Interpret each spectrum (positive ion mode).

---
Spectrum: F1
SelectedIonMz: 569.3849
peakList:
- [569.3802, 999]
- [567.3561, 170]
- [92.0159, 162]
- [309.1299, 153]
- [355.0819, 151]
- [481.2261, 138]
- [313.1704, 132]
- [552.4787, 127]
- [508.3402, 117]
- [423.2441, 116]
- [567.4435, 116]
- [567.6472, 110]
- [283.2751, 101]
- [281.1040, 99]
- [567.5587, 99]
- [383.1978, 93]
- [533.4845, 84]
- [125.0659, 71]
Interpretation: Ion formula C33H54NaO6+; adduct and structure open. This ion alone may not settle the call. Much of the strong signal is not assigned to this ion. Retention 9.3 min.

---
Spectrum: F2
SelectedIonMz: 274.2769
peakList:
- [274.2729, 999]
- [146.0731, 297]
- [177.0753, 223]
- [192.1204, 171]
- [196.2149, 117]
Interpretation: Best ion formula, uncertain: C16H36NO2+. Retention 9.4 min.

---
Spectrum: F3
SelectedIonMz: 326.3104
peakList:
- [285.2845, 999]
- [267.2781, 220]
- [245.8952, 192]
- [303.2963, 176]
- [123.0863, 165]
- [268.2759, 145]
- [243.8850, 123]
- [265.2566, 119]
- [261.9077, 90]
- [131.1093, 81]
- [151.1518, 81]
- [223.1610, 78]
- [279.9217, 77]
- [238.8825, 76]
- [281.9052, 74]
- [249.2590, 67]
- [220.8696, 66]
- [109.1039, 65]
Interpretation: Best ion formula, uncertain: C20H40NO2+. A better scan would help confirm this. Much of the strong signal is not assigned to this ion. Retention 8.0 min.

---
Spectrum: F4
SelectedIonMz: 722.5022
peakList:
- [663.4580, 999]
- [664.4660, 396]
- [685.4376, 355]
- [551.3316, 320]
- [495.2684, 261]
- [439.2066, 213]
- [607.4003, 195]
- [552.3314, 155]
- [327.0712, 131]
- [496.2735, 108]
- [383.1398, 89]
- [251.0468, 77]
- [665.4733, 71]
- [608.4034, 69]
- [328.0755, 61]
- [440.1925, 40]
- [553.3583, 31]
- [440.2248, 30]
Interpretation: Best ion formula, uncertain: C44H69NO5P+. Retention 9.6 min.
Peak formulas, by exact mass: 665.4733 C42H66O4P+ (C2H3NO lost) | 663.4580 C42H64O4P+ (C2H5NO lost) | 607.4003 C38H56O4P+ | 552.3314 C33H47NO4P+ | 551.3316 C34H48O4P+ | 495.2684 C30H40O4P+ | 439.2066 C26H32O4P+ | 383.1398 C22H24O4P+ | 251.0468 C12H12O4P+

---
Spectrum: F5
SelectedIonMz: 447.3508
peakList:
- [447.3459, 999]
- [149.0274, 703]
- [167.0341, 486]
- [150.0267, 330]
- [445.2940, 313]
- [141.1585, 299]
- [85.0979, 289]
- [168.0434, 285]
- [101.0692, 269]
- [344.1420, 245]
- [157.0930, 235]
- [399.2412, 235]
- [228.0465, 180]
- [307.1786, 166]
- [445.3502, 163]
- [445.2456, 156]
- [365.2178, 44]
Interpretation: Likely formula C28H46O4 ([M+H]+, ion C28H47O4+). Much of the strong signal is not assigned to this ion. Retention 8.8 min.

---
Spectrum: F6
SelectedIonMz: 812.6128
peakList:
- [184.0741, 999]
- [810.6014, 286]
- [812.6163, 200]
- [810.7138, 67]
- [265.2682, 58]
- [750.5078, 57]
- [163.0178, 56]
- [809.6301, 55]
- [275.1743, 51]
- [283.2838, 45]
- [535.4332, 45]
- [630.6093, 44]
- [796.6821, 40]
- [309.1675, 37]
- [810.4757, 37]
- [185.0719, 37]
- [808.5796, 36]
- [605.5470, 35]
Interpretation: Likely formula C46H86NO8P ([M+H]+, ion C46H87NO8P+). A better scan would help confirm this. Retention 9.1 min.
Peak formulas, by exact mass: 812.6163 C46H87NO8P+ precursor | 184.0741 C5H15NO4P+

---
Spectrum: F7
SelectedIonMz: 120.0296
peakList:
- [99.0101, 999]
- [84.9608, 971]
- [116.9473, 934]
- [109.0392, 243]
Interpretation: Best ion formula, uncertain: C3H6NO4+. Much of the strong signal is not assigned to this ion. Retention 10.0 min.

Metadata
Sample origin: Homo sapiens
Acquired on: maXis
Study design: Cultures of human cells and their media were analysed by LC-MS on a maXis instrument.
Preparation in this study: Extraction followed a lab SOP for saliva extraction; LC-MS/MS on a maXis instrument.
Method: maXis
Material: cell culture
Data set: Human cell cultures
Tags: cell cultures, media
